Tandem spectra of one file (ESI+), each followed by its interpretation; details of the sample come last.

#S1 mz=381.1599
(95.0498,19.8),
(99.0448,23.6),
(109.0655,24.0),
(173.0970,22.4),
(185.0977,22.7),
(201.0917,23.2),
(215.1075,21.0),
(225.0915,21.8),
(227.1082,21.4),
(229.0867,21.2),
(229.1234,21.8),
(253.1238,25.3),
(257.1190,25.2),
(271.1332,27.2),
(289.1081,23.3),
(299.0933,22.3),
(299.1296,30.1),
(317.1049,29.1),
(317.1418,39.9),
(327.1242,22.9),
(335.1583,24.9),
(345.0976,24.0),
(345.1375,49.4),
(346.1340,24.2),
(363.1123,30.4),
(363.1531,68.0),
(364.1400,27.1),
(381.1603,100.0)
Probably not a sample metabolite as such: calcium adduct ion, CaC13H31N3O5S+. This scan alone may not settle the call. Elutes at 182 s.

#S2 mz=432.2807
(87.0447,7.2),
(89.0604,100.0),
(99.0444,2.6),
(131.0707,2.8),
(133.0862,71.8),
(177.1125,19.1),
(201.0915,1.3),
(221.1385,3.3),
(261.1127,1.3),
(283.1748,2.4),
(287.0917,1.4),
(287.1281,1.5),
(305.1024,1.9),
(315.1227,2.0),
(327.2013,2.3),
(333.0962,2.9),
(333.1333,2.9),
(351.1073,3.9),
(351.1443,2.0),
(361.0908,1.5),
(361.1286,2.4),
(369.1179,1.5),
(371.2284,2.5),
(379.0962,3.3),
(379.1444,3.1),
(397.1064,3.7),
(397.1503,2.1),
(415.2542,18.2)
Likely Nonaethylene glycol, OCCOCCOCCOCCOCCOCCOCCOCCOCCO (C18H38O10, [M+NH4]+). Class: Organooxygen compounds. Elutes at 182 s.
Annotated peaks: 87.0447 C4H7O2+; 89.0604 C4H9O2+ (piece *CCOCCO); 133.0862 C6H13O3+ (piece *CCOCCOCCO); 177.1125 C8H17O4+ (piece *CCOCCOCCOCCO); 415.2542 C18H39O10+ loss of NH3
Ranked candidates for C18H38O10 [M+NH4]+: Nonaethylene glycol, OCCOCCOCCOCCOCCOCCOCCOCCOCCO 0.86; something else 0.14

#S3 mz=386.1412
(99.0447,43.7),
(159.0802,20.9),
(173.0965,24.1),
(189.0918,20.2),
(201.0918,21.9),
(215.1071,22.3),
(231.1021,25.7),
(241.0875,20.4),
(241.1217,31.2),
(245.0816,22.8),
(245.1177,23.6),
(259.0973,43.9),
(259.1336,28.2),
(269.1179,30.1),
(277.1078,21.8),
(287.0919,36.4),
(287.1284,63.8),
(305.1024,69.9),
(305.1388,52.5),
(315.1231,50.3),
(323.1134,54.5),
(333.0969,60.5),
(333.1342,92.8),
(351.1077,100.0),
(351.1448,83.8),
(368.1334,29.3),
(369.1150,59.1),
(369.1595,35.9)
Mass differences fit NH3 to 369.1150. Low-mass fragments fit 99.0447 C5H7O2+. Elutes at 182 s.

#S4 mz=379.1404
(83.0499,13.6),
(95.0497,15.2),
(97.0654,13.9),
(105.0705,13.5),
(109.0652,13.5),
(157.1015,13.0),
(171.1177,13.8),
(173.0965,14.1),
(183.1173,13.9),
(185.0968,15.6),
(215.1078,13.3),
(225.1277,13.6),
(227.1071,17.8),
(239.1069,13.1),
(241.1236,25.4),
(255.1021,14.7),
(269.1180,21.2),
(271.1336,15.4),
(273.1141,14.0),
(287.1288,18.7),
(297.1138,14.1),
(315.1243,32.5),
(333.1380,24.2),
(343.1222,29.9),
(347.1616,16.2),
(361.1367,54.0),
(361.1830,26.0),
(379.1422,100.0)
Likely formula C19H22O8 ([M+H]+, ion C19H23O8+). Elutes at 182 s.
Annotated peaks: 83.0499 C5H7O+; 95.0497 C6H7O+; 97.0654 C6H9O+; 105.0705 C8H9+; 109.0652 C7H9O+; 157.1015 C12H13+; 171.1177 C13H15+; 173.0965 C12H13O+; 183.1173 C14H15+; 185.0968 C13H13O+; 215.1078 C14H15O2+; 225.1277 C16H17O+; 227.1071 C15H15O2+; 239.1069 C16H15O2+; 241.1236 C16H17O2+; 255.1021 C16H15O3+; 269.1180 C17H17O3+; 271.1336 C17H19O3+; 273.1141 C16H17O4+; 287.1288 C17H19O4+ loss of C2H4O4; 297.1138 C18H17O4+ loss of CH6O4; 315.1243 C18H19O5+ loss of CH2O2 + H2O; 379.1422 C19H23O8+ (precursor)

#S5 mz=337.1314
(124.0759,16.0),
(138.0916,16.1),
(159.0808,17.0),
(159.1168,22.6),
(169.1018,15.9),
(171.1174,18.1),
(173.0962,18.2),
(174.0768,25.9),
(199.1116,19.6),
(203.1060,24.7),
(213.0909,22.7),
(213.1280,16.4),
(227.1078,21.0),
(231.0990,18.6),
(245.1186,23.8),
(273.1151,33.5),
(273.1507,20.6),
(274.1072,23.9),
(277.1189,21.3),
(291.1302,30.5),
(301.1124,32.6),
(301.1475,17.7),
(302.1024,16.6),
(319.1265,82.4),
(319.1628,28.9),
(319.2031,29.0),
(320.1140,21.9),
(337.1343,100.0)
Mass differences fit 2 H2O to 301.1124, CH2O2 + H2O to 273.1151. Low-mass fragments fit 171.1174 C13H15+, 169.1018 C13H13+. Elutes at 183 s.

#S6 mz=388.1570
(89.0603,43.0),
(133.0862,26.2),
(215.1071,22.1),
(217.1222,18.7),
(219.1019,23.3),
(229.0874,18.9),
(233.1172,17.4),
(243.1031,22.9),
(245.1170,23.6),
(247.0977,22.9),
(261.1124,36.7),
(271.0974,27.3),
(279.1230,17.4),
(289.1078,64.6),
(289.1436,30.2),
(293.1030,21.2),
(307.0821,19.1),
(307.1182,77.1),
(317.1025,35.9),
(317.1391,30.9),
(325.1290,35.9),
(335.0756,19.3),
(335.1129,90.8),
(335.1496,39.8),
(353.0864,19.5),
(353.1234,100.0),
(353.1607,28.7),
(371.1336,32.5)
Low-mass fragments fit 89.0603 C4H9O2+. Possible markers: 89.0603 (polyethylene glycol unit). Elutes at 184 s.

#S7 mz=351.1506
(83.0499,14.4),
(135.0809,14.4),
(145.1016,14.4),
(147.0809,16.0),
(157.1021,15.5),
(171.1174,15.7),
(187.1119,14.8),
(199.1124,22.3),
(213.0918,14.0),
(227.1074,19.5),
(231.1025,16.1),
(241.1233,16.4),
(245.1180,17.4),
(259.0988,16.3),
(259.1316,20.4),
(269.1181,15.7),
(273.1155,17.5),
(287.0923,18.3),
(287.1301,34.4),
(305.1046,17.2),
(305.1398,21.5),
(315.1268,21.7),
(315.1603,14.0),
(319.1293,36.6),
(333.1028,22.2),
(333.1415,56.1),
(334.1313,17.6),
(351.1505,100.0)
Mass differences fit H2O to 333.1415. Low-mass fragments fit 171.1174 C13H15+, 157.1021 C12H13+, 145.1016 C11H13+, 135.0809 C9H11O+, 83.0499 C5H7O+. Elutes at 185 s.

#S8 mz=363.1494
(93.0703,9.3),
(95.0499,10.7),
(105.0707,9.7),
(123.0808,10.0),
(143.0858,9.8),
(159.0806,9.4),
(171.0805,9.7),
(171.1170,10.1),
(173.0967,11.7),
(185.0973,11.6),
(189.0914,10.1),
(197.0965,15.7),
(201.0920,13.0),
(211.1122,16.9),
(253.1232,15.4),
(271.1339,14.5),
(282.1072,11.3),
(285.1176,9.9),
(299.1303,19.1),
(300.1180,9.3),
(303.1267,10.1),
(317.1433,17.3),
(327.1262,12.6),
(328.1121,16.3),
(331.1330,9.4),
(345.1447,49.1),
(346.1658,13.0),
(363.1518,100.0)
Low-mass fragments fit 171.1170 C13H15+, 143.0858 C11H11+, 123.0808 C8H11O+, 105.0707 C8H9+, 95.0499 C6H7O+, 93.0703 C7H9+. Elutes at 185 s.

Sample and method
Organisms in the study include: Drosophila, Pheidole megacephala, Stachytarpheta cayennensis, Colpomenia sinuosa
MS platform: Q Exactive
Extract: methanol (100%)
Latitude and longitude as deposited: 21.64 N, 158.07 W
Method: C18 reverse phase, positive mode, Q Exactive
Material: seawater dissolved organic matter
Title: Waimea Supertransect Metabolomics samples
